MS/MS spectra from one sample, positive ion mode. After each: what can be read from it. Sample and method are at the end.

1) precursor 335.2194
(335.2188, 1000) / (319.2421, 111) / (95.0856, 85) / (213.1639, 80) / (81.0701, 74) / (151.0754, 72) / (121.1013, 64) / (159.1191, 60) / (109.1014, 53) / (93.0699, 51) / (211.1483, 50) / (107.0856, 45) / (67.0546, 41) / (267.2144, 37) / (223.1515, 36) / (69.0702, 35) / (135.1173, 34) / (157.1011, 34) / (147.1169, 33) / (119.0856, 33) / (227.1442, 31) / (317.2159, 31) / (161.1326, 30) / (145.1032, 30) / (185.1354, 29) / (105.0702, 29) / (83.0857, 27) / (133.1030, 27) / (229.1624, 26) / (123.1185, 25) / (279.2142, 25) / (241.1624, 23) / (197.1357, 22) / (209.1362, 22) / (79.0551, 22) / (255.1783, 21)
By mass alone: 161.1326 C12H17+, 157.1011 C12H13+, 147.1169 C11H15+, 135.1173 C10H15+, 119.0856 C9H11+, 109.1014 C8H13+, 107.0856 C8H11+, 105.0702 C8H9+, 95.0856 C7H11+, 93.0699 C7H9+, 83.0857 C6H11+, 81.0701 C6H9+, 79.0551 C6H7+, 69.0702 C5H9+, 67.0546 C5H7+. tR 304 s.

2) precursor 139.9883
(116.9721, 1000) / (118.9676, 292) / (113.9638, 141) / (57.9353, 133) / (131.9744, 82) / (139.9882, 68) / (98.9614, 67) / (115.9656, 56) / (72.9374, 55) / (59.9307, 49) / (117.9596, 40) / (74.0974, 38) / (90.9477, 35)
Likely inorganic or metal-containing ion. Confidence 0.80. tR 306 s.

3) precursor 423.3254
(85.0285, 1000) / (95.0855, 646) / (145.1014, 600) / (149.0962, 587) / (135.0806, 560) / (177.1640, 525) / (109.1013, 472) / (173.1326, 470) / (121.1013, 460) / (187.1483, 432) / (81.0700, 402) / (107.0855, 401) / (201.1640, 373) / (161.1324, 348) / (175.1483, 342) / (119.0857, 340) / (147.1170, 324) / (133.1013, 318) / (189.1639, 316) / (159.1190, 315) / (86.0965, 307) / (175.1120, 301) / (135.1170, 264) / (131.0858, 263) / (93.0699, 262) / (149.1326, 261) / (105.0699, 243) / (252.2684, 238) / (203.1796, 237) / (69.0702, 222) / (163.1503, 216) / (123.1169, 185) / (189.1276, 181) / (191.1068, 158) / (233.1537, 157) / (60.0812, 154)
By mass alone: 173.1326 C13H17+, 161.1324 C12H17+, 149.1326 C11H17+, 147.1170 C11H15+, 145.1014 C11H13+, 135.1170 C10H15+, 133.1013 C10H13+, 131.0858 C10H11+, 123.1169 C9H15+, 119.0857 C9H11+, 109.1013 C8H13+, 107.0855 C8H11+, 105.0699 C8H9+, 95.0855 C7H11+, 93.0699 C7H9+, 86.0965 C5H12N+, 85.0285 C4H5O2+, 81.0700 C6H9+, 69.0702 C5H9+, 60.0812 C3H10N+. Often a marker: 86.0965 (leucine or isoleucine immonium), 85.0285 (the acylcarnitine marker); isomers are possible. tR 308 s.

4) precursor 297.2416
(95.0855, 1000) C7H11+ / (81.0700, 929) C6H9+ / (109.1013, 617) C8H13+ / (67.0546, 495) C5H7+ / (121.1012, 325) / (279.2314, 286) C18H31O2+ (H2O lost) / (123.1168, 274) C9H15+ / (69.0702, 267) C5H9+ / (83.0856, 249) C6H11+ / (135.1170, 240) C10H15+ / (161.1325, 222) C12H17+ / (107.0855, 217) C8H11+ / (85.0648, 212) C5H9O+ / (147.1170, 205) C11H15+ / (97.1012, 202) C7H13+ / (93.0699, 193) C7H9+ / (261.2210, 181) C18H29O+ (2 H2O lost) / (133.1013, 173) C10H13+ / (71.0494, 171) C4H7O+ / (57.0704, 169) C4H9+ / (119.0857, 158) C9H11+ / (137.1328, 154) C10H17+ / (55.0547, 138) C4H7+ / (71.0858, 133) C5H11+ / (149.1327, 130) C11H17+ / (99.0804, 128) C6H11O+ / (179.0341, 127) / (79.0544, 126) C6H7+ / (145.1014, 112) C11H13+ / (85.1012, 105) C6H13+ / (105.0711, 102) C8H9+ / (91.0542, 100) C7H7+ / (131.0857, 97) C10H11+ / (159.1170, 97) C12H15+ / (165.1276, 90) C11H17O+ / (173.1351, 85)
Tentatively the lipid FA 18:1;O2 (C18H34O4, [M+H-H2O]+). Confidence 0.55. tR 310 s.

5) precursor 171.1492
(89.0710, 1000) C3H9N2O+ (C6H10 lost) / (171.1492, 938) precursor / (72.0447, 652) C3H6NO+ (C6H13N lost) / (83.0857, 219) C6H11+ (C3H8N2O lost) / (100.1121, 163) C6H14N+ (C3H5NO lost) / (55.0547, 93) C4H7+ / (150.0160, 66) / (128.1450, 61) / (109.1024, 55) C8H13+ (CH6N2O lost) / (67.0550, 52) C5H7+ / (90.0751, 47) / (86.0972, 45) C5H12N+ (C4H7NO lost) / (69.0706, 44) C5H9+ / (131.0869, 42)
[M+H]+ of C9H18N2O; a weak lead is 3-Cyclohexyl-1,1-dimethylurea, CN(C)C(=O)NC1CCCCC1 or something close to it. Confidence 0.55. tR 310 s.
Candidates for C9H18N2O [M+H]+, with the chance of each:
- 3-Cyclohexyl-1,1-dimethylurea, CN(C)C(=O)NC1CCCCC1, p=0.41
- something else, p=0.59

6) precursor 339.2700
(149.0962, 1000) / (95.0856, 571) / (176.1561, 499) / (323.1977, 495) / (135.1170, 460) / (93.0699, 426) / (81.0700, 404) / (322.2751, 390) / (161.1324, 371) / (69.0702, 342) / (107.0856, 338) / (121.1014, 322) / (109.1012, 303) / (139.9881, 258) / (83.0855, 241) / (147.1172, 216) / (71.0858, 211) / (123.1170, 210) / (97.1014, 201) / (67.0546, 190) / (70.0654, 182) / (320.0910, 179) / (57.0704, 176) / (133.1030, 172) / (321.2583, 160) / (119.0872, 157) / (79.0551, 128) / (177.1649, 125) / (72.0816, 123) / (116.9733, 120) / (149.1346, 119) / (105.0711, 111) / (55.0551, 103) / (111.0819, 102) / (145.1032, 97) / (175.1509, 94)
Losses from the precursor: H2O to 321.2583. By mass alone: 161.1324 C12H17+, 147.1172 C11H15+, 135.1170 C10H15+, 123.1170 C9H15+, 109.1012 C8H13+, 107.0856 C8H11+, 105.0711 C8H9+, 97.1014 C7H13+, 95.0856 C7H11+, 93.0699 C7H9+, 83.0855 C6H11+, 81.0700 C6H9+, 79.0551 C6H7+, 72.0816 C4H10N+, 71.0858 C5H11+, 70.0654 C4H8N+, 69.0702 C5H9+, 67.0546 C5H7+, 57.0704 C4H9+, 55.0551 C4H7+. Often a marker: 70.0654 (proline immonium); isomers are possible. tR 316 s.

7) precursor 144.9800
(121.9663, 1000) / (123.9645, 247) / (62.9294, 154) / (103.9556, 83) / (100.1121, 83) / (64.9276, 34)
Likely inorganic or metal-containing ion. Confidence 0.80. tR 317 s.

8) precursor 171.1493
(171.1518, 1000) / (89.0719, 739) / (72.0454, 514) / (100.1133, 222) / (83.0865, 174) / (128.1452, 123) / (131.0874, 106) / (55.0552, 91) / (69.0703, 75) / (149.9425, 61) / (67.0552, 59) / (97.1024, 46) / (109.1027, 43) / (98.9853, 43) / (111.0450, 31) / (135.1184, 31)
By mass alone: 100.1133 C6H14N+, 97.1024 C7H13+, 89.0719 C3H9N2O+, 83.0865 C6H11+, 72.0454 C3H6NO+, 69.0703 C5H9+, 67.0552 C5H7+, 55.0552 C4H7+. Ranked ion formulas (unconfirmed): C9H19N2O+ 0.46. tR 322 s.

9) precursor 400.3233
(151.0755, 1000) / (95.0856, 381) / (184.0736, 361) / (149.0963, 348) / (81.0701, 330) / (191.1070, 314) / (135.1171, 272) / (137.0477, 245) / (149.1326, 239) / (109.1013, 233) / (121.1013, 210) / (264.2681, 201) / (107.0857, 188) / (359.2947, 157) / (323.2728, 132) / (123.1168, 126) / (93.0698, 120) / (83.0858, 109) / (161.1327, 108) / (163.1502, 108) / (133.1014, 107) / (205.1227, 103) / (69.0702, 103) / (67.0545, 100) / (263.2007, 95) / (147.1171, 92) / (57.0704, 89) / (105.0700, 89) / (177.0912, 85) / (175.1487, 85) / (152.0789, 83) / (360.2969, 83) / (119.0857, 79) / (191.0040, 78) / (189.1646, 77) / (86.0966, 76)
By mass alone: 161.1327 C12H17+, 149.1326 C11H17+, 147.1171 C11H15+, 135.1171 C10H15+, 133.1014 C10H13+, 123.1168 C9H15+, 119.0857 C9H11+, 109.1013 C8H13+, 107.0857 C8H11+, 105.0700 C8H9+, 95.0856 C7H11+, 93.0698 C7H9+, 86.0966 C5H12N+, 83.0858 C6H11+, 81.0701 C6H9+, 69.0702 C5H9+, 67.0545 C5H7+, 57.0704 C4H9+. tR 327 s.

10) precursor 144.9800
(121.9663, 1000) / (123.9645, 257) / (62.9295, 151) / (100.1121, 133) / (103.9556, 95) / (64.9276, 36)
Likely inorganic or metal-containing ion. Confidence 0.80. tR 328 s.

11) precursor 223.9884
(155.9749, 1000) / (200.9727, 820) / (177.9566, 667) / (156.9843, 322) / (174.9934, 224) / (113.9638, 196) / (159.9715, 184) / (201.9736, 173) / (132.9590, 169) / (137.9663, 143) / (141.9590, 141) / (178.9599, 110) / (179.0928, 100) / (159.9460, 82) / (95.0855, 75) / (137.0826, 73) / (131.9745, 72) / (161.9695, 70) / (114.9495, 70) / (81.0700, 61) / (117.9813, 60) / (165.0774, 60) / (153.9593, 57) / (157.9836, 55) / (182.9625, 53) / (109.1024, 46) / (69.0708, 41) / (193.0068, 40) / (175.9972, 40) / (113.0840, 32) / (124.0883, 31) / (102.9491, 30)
Likely inorganic or metal-containing ion. Confidence 0.80. tR 337 s.

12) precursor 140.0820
(98.0713, 1000) C4H8N3+ (C2H2O lost) / (122.0714, 556) C6H8N3+ (H2O lost) / (140.0820, 520) precursor / (116.9720, 260) / (113.9638, 221) / (99.0553, 203) C4H7N2O+ (C2H3N lost) / (131.9745, 123) / (58.0292, 111) C2H4NO+ (C4H6N2 lost) / (118.9676, 105) / (72.9374, 89) / (100.0505, 64) C3H6N3O+ (C3H4 lost) / (57.0452, 58) C2H5N2+ (C4H5NO lost) / (99.0746, 56) / (90.9477, 55) / (70.0654, 54) C4H8N+ (C2H2N2O lost) / (97.0761, 51) C5H9N2+ (HNCO lost) / (95.0604, 48) C5H7N2+ (CH3NO lost) / (100.0869, 45) / (123.0749, 44) / (59.0608, 44) C2H7N2+ (C4H3NO lost) / (56.0500, 43) C3H6N+ (C3H4N2O lost) / (71.0606, 40) / (99.0917, 36)
Likely formula C6H9N3O ([M+H]+, ion C6H10N3O+). Confidence 0.84. tR 340 s.

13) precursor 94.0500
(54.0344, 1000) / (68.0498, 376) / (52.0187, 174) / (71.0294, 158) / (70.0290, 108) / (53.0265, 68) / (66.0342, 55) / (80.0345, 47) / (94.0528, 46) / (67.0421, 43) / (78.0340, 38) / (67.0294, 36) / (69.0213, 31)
Unknown. tR 341 s.

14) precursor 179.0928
(137.0824, 1000) C6H9N4+ (C2H2O lost) / (95.0604, 245) C5H7N2+ (C3H4N2O lost) / (179.0930, 152) precursor / (110.0714, 80) C5H8N3+ (C3H3NO lost) / (138.0865, 75) / (138.1024, 68) / (136.0871, 66) C7H10N3+ (HNCO lost) / (120.0559, 63) C6H6N3+ (C2H5NO lost) / (112.0870, 63) C5H10N3+ (C3HNO lost) / (139.0979, 62) / (97.0761, 59) C5H9N2+ (C3H2N2O lost) / (96.0555, 56) C4H6N3+ (C4H5NO lost) / (111.9685, 55) / (68.0498, 53) C4H6N+ / (116.9720, 46) / (119.0493, 35) / (111.0919, 34) / (122.0716, 34) / (161.0822, 31) / (129.9792, 30)
Likely formula C8H10N4O ([M+H]+, ion C8H11N4O+). Confidence 0.85. tR 342 s.

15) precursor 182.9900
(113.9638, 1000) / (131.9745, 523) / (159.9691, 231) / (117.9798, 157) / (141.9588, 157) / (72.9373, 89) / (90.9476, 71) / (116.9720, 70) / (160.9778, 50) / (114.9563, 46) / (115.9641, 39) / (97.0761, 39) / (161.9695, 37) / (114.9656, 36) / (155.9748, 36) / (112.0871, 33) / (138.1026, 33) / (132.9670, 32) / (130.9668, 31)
Likely inorganic or metal-containing ion. Confidence 0.80. tR 343 s.

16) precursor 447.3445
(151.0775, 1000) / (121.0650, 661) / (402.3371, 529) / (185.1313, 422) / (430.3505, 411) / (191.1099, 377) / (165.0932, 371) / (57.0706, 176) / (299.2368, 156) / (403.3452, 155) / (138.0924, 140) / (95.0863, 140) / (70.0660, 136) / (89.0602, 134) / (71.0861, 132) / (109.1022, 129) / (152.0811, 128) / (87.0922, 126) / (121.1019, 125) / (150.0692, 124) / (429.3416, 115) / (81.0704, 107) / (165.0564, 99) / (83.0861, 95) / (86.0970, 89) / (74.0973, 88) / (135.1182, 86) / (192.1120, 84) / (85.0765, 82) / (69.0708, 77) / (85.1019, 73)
By mass alone: 138.0924 C8H12NO+, 135.1182 C10H15+, 109.1022 C8H13+, 95.0863 C7H11+, 89.0602 C4H9O2+, 87.0922 C4H11N2+, 86.0970 C5H12N+, 85.1019 C6H13+, 85.0765 C4H9N2+, 83.0861 C6H11+, 81.0704 C6H9+, 74.0973 C4H12N+, 71.0861 C5H11+, 70.0660 C4H8N+, 69.0708 C5H9+, 57.0706 C4H9+. tR 346 s.

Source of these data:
Sample origin: Mus musculus
Mass spectrometer: Q Exactive
Study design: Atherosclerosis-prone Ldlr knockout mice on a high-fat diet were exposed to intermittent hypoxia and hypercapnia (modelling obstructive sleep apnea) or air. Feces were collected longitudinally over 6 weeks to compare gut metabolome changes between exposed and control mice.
Medium: high-fat diet
Health: obstructive sleep apnea model
Treatment: intermittent hypoxia and hypercapnia
Genotype: Ldlr knockout
Time: age 10 weeks
Material: feces
Method: RPLC positive mode Q Exactive
Title: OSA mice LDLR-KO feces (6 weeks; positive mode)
